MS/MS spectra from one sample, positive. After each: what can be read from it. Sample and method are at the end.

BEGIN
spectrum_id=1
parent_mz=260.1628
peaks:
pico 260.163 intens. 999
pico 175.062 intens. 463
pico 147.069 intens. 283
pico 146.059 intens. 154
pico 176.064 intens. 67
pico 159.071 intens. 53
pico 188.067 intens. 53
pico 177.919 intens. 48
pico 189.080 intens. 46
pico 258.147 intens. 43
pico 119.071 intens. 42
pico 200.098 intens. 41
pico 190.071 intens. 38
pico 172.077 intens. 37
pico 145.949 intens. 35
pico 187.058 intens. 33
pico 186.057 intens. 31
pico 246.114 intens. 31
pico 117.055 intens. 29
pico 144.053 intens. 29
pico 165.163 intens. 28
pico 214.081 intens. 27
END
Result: C16H22NO2+; most likely C16H21NO2 as [M+H]+. No structure assigned. Confidence 0.75. tR 307 s.
Structure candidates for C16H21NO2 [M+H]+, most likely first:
  0.37 2-heptyl-3-hydroxy-4(1H)-Quinolone, CCCCCCCc1nc2ccccc2c(O)c1O
  0.63 something else
Assigned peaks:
  260.163 precursor
  172.077 C11H10NO+ loss of C5H12O
  146.059 C9H8NO+ loss of C7H14O

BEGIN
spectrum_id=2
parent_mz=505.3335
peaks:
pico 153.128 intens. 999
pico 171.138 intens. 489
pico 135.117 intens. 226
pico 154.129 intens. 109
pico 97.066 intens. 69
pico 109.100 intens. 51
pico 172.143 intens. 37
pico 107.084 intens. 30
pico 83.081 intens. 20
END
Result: [M+H]+ of C26H48O9; probably Rha-C10-C10, CCCCCCCC(CC(=O)O)OC(=O)CC(CCCCCCC)OC1OC(C)C(O)C(O)C1O or a near isomer. Confidence 0.79. tR 307 s.
Structure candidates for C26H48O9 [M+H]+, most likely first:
  0.79 Rha-C10-C10, CCCCCCCC(CC(=O)O)OC(=O)CC(CCCCCCC)OC1OC(C)C(O)C(O)C1O
  0.21 something else
Assigned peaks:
  171.138 C10H19O2+
  153.128 C10H17O+
  135.117 C10H15+
  109.100 C8H13+
  97.066 C6H9O+

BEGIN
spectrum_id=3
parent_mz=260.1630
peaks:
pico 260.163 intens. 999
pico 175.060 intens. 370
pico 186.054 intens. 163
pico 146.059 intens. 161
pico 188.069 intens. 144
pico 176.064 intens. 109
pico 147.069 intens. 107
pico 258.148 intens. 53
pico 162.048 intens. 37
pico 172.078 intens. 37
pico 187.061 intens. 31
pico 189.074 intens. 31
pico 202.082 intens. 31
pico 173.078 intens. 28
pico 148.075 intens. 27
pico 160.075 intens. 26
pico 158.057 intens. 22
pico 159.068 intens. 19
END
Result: C16H22NO2+; most likely C16H21NO2 as [M+H]+. No structure assigned. tR 309 s.

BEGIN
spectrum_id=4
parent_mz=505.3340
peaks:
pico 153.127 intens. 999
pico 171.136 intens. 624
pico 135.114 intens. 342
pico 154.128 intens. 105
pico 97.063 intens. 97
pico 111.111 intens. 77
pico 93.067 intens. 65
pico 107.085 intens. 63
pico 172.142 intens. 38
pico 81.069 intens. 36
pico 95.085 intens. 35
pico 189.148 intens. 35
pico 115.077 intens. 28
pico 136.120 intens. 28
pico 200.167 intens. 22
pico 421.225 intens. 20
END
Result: [M+H]+ of C26H48O9; probably Rha-C10-C10, CCCCCCCC(CC(=O)O)OC(=O)CC(CCCCCCC)OC1OC(C)C(O)C(O)C1O or a near isomer. Confidence 0.78. tR 309 s.
Structure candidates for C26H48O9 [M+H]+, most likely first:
  0.78 Rha-C10-C10, CCCCCCCC(CC(=O)O)OC(=O)CC(CCCCCCC)OC1OC(C)C(O)C(O)C1O
  0.22 something else
Assigned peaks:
  171.136 C10H19O2+
  153.127 C10H17O+
  107.085 C8H11+
  97.063 C6H9O+

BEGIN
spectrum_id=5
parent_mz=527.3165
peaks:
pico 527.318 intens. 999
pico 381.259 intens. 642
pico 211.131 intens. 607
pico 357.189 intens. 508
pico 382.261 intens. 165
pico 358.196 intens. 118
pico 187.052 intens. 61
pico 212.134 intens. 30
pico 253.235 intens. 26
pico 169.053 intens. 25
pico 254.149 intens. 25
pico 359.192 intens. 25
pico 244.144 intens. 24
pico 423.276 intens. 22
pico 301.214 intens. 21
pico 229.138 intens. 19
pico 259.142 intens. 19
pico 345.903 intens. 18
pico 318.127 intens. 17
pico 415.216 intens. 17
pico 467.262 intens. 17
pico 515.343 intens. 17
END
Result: [M+Na]+ of C26H48O9; probably Rha-C10-C10, CCCCCCCC(CC(=O)O)OC(=O)CC(CCCCCCC)OC1OC(C)C(O)C(O)C1O or a near isomer. Confidence 0.79. tR 311 s.
Structure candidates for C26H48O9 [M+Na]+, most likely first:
  0.79 Rha-C10-C10, CCCCCCCC(CC(=O)O)OC(=O)CC(CCCCCCC)OC1OC(C)C(O)C(O)C1O
  0.21 something else
Assigned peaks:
  527.318 precursor
  381.259 C20H38NaO5+ loss of C6H10O4

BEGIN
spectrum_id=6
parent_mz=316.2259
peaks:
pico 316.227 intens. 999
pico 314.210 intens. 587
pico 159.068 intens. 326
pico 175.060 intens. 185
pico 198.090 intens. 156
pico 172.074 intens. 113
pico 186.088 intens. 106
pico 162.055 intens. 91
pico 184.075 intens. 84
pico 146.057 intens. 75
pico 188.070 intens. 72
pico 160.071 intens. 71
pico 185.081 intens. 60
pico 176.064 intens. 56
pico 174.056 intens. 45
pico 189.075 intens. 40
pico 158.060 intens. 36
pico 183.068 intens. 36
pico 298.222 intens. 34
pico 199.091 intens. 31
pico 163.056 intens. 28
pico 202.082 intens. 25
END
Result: C20H30NO2+; most likely C20H29NO2 as [M+H]+. No structure assigned. tR 311 s.

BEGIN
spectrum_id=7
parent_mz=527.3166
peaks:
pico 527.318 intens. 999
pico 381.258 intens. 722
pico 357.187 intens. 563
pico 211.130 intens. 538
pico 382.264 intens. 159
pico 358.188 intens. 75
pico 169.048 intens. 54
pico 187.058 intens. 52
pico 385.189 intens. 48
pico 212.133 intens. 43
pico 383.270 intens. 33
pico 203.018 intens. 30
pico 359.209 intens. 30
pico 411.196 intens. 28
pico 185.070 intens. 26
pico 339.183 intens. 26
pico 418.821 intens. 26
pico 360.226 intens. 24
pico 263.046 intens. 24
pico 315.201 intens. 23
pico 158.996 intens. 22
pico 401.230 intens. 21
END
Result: [M+Na]+ of C26H48O9; probably Rha-C10-C10, CCCCCCCC(CC(=O)O)OC(=O)CC(CCCCCCC)OC1OC(C)C(O)C(O)C1O or a near isomer. Confidence 0.79. tR 313 s.
Structure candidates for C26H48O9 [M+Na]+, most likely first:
  0.79 Rha-C10-C10, CCCCCCCC(CC(=O)O)OC(=O)CC(CCCCCCC)OC1OC(C)C(O)C(O)C1O
  0.21 something else
Assigned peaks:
  527.318 precursor
  381.258 C20H38NaO5+ loss of C6H10O4
  359.209 C18H31O7+ loss of C8H17NaO2

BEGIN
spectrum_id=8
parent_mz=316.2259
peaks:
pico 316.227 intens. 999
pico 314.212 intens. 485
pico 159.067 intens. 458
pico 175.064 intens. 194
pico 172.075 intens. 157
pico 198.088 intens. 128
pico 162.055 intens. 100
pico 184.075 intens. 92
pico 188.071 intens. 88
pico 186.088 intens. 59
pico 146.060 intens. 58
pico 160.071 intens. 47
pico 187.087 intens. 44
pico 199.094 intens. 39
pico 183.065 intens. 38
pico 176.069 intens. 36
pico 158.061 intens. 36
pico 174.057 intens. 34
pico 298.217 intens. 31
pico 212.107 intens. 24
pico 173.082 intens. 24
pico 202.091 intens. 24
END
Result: C20H30NO2+; most likely C20H29NO2 as [M+H]+. No structure assigned. Confidence 0.96. tR 313 s.
Structure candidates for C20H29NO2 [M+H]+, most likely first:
  0.50 1-hydroxy-2-undecylquinolin-4-one, CCCCCCCCCCCc1cc(=O)c2ccccc2n1O
  0.07 3-hydroxy-2-undecyl-1H-quinolin-4-one, CCCCCCCCCCCc1[nH]c2ccccc2c(=O)c1O
  0.04 2-decyl-1-hydroxy-3-methylquinolin-4-one, CCCCCCCCCCc1c(C)c(=O)c2ccccc2n1O
  0.39 something else
Assigned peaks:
  316.227 precursor
  298.217 C20H28NO+ loss of H2O
  188.071 C11H10NO2+ loss of C9H20
  172.075 C11H10NO+ loss of C9H20O
  162.055 C9H8NO2+ loss of C11H22
  158.061 C10H8NO+ loss of C10H22O
  146.060 C9H8NO+ loss of C11H22O

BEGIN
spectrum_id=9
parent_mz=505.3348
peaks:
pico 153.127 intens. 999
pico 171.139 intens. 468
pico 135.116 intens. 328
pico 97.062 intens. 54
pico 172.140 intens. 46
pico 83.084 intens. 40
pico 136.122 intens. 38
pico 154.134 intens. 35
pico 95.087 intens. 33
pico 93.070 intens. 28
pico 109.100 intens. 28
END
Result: [M+H]+ of C26H48O9; probably Rha-C10-C10, CCCCCCCC(CC(=O)O)OC(=O)CC(CCCCCCC)OC1OC(C)C(O)C(O)C1O or a near isomer. Likely class: Fatty Acyls. Confidence 0.78. tR 314 s.
Structure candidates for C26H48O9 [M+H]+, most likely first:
  0.78 Rha-C10-C10, CCCCCCCC(CC(=O)O)OC(=O)CC(CCCCCCC)OC1OC(C)C(O)C(O)C1O
  0.22 something else
Assigned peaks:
  171.139 C10H19O2+
  153.127 C10H17O+
  135.116 C10H15+

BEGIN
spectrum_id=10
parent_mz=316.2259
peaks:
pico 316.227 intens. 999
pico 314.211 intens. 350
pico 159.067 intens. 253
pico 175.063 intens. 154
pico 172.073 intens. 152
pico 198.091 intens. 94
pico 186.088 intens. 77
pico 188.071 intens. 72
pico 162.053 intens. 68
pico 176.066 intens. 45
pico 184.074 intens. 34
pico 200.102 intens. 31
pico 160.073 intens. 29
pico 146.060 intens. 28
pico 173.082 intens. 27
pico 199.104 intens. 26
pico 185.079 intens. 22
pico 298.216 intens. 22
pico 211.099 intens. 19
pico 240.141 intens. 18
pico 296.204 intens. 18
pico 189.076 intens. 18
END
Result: C20H30NO2+; most likely C20H29NO2 as [M+H]+. No structure assigned. tR 315 s.

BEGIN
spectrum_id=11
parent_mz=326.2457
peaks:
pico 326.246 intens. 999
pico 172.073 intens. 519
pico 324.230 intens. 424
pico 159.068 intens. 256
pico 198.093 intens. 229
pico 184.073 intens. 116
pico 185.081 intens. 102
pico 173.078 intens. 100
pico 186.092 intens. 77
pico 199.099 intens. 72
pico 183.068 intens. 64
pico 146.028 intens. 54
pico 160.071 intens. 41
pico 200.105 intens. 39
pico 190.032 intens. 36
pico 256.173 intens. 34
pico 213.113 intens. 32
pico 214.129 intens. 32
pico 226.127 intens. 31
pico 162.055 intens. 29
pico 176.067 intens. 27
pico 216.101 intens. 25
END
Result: C22H32NO+; most likely C22H31NO as [M+H]+. No structure assigned. tR 315 s.

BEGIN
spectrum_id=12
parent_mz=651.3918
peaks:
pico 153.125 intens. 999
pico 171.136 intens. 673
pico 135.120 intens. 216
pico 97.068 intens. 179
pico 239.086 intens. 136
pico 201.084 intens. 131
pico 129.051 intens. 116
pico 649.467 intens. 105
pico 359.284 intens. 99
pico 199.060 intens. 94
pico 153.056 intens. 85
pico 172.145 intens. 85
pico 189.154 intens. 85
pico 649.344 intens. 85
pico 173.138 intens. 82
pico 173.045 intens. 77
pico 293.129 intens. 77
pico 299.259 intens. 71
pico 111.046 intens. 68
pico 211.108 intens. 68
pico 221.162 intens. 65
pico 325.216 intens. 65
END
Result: Ion formula C32H59O13+; adduct and structure open. Some main peaks are unassigned, so the spectrum may be mixed. tR 317 s.

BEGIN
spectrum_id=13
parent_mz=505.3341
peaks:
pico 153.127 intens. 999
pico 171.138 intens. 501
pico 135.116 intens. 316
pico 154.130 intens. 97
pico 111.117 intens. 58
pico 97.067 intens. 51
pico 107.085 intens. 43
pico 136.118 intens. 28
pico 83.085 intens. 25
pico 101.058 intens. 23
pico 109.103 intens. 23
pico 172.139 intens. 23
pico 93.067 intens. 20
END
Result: [M+H]+ of C26H48O9; probably Rha-C10-C10, CCCCCCCC(CC(=O)O)OC(=O)CC(CCCCCCC)OC1OC(C)C(O)C(O)C1O or a near isomer. Confidence 0.79. tR 318 s.
Structure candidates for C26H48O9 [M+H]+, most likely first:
  0.79 Rha-C10-C10, CCCCCCCC(CC(=O)O)OC(=O)CC(CCCCCCC)OC1OC(C)C(O)C(O)C1O
  0.21 something else
Assigned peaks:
  171.138 C10H19O2+
  153.127 C10H17O+
  135.116 C10H15+
  111.117 C8H15+
  107.085 C8H11+
  97.067 C6H9O+

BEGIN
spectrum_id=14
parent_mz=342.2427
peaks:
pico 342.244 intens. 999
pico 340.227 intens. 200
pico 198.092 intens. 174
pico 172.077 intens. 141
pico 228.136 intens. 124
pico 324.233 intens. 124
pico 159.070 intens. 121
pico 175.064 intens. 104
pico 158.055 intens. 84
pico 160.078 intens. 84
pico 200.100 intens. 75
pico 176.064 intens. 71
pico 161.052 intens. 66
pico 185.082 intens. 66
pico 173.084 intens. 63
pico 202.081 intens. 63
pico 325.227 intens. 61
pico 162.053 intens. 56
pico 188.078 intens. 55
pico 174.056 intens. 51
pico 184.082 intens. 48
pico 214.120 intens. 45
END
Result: Ion formula C22H32NO2+; adduct and structure open. tR 320 s.

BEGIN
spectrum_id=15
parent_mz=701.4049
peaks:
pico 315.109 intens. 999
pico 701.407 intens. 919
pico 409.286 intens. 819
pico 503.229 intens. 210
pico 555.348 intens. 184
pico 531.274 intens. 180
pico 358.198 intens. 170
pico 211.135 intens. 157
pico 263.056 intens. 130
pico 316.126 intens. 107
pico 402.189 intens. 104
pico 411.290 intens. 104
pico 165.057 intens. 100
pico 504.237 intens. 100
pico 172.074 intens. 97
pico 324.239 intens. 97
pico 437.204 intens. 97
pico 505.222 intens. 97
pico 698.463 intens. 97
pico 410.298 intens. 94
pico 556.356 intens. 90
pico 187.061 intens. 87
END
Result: Tentatively CCCCCCCCCC(CC(=O)O)OC(=O)CC(CCCCCCC)OC1OC(C)C(O)C(O)C1OC1OC(C)C(O)C(O)C1O or a related isomer (C34H62O13, [M+Na]+). Likely class: Fatty Acyls. This scan alone may not settle the call. Confidence 0.52. tR 320 s.
Structure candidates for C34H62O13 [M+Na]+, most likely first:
  0.34 CCCCCCCCCC(CC(=O)O)OC(=O)CC(CCCCCCC)OC1OC(C)C(O)C(O)C1OC1OC(C)C(O)C(O)C1O
  0.66 something else
Assigned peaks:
  701.407 precursor
  555.348 C28H52NaO9+ loss of C6H10O4
  505.222 C21H38NaO12+ loss of C13H24O
  315.109 C14H19O8+
  263.056 C13H11O6+
  211.135 C12H19O3+
  187.061 C8H11O5+

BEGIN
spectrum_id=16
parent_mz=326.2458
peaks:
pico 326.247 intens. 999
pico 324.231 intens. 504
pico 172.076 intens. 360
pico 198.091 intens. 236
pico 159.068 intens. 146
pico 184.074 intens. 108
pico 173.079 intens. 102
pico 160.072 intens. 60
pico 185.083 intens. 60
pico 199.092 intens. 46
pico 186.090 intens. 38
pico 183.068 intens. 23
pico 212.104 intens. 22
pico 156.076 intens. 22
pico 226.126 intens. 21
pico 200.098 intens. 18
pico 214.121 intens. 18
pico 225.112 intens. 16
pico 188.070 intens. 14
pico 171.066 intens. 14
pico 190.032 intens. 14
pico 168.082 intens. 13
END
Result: C22H32NO+; most likely C22H31NO as [M+H]+. No structure assigned. Confidence 0.98. tR 321 s.
Structure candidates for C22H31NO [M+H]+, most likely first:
  0.30 2-[(E)-tridec-4-enyl]-1H-quinolin-4-one, CCCCCCCCC=CCCCc1cc(=O)c2ccccc2[nH]1
  0.08 3-[(E)-dodec-1-enyl]-2-methyl-1H-quinolin-4-one, CCCCCCCCCCC=Cc1c(C)[nH]c2ccccc2c1=O
  0.62 something else
Assigned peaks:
  326.247 precursor
  212.104 C14H14NO+ loss of C8H18
  198.091 C13H12NO+ loss of C9H20
  186.090 C12H12NO+ loss of C10H20
  184.074 C12H10NO+ loss of C10H22
  172.076 C11H10NO+ loss of C11H22

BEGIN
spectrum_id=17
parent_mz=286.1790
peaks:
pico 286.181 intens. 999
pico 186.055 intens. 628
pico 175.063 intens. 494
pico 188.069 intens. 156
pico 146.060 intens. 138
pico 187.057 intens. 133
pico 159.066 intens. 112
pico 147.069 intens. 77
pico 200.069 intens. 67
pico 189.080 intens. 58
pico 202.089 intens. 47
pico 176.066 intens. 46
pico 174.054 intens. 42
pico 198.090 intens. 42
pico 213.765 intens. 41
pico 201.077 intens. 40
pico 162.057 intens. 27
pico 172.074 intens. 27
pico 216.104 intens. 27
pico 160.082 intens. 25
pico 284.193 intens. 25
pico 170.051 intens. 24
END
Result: Likely calcium adduct ion: CaC15H29NNa+. Confidence 0.79. tR 321 s.

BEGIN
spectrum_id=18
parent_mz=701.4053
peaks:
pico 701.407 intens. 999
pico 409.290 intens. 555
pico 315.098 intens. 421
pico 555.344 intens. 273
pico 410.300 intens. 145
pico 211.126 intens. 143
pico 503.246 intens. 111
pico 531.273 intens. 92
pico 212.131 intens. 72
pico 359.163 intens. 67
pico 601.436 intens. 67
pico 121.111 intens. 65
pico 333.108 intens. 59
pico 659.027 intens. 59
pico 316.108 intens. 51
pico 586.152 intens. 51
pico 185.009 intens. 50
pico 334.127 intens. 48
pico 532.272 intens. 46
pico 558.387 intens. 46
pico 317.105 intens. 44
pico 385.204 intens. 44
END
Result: Ion formula probably C34H62NaO13+. This scan alone may not settle the call. Confidence 0.71. tR 322 s.
Structure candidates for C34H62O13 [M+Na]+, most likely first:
  0.21 CCCCCCCCCC(CC(=O)O)OC(=O)CC(CCCCCCC)OC1OC(C)C(O)C(O)C1OC1OC(C)C(O)C(O)C1O
  0.79 something else
Assigned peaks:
  701.407 precursor
  555.344 C28H52NaO9+ loss of C6H10O4
  531.273 C24H44NaO11+ loss of C10H18O2
  185.009 C7H5O6+

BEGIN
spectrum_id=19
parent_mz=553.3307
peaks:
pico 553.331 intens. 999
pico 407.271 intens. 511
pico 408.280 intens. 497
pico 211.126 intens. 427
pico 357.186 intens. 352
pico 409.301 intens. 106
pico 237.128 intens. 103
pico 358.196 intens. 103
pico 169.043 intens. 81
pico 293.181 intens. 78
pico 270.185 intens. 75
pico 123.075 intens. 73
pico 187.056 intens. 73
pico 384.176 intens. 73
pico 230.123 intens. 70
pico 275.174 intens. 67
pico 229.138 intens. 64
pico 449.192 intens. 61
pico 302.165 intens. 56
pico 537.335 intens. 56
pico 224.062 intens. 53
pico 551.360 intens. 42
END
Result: Ion formula probably C28H50NaO9+. This scan alone may not settle the call. tR 325 s.

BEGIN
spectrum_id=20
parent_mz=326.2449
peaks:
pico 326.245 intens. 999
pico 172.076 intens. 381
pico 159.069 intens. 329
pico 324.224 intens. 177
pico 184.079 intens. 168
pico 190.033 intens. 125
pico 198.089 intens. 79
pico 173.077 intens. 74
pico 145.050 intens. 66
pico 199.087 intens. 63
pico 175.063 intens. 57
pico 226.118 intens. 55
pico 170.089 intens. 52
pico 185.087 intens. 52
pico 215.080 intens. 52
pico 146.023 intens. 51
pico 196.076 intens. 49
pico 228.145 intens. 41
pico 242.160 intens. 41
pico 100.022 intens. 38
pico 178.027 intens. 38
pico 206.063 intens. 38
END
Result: Ion formula probably C22H32NO+. tR 326 s.

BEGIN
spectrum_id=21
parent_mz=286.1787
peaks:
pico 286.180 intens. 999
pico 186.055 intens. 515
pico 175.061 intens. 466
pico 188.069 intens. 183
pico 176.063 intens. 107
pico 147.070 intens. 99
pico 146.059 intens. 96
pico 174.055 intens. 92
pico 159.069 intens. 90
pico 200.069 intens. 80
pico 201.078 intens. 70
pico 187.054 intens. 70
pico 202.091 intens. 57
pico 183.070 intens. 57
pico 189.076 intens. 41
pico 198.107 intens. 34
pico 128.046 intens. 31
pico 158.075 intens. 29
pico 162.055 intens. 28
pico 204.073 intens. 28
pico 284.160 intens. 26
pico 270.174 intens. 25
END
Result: Ion formula probably C18H24NO2+. Confidence 0.59. tR 328 s.
Structure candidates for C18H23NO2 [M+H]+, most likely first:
  0.31 1-hydroxy-2-(non-1-en-1-yl)quinolin-4-one, CCCCCCCC=Cc1cc(=O)c2ccccc2n1O
  0.04 1-hydroxy-2-[(E)-non-2-enyl]quinolin-4-one, CCCCCCC=CCc1cc(=O)c2ccccc2n1O
  0.65 something else
Assigned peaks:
  286.180 precursor
  200.069 C12H10NO2+ loss of C6H14
  188.069 C11H10NO2+ loss of C7H14
  186.055 C11H8NO2+ loss of C7H16
  174.055 C10H8NO2+ loss of C8H16
  162.055 C9H8NO2+ loss of C9H16
  146.059 C9H8NO+ loss of C9H16O

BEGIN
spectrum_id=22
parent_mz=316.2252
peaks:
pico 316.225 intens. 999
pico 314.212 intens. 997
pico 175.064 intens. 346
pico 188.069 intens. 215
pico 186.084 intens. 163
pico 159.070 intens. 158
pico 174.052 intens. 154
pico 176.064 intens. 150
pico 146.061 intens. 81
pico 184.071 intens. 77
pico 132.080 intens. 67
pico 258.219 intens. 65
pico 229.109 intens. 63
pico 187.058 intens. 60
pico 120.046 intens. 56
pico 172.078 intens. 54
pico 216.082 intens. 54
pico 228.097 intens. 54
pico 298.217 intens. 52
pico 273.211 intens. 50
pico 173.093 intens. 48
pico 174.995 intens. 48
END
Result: C20H30NO2+; most likely C20H29NO2 as [M+H]+. No structure assigned. tR 328 s.

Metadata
Sample origin: Pseudomonas aeruginosa
Acquired on: microTOF LC
Study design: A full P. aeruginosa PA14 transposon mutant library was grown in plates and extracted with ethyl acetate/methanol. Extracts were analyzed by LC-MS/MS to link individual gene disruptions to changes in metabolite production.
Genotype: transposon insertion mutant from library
Strain: PA14
Extract: ethyl acetate/methanol
Study: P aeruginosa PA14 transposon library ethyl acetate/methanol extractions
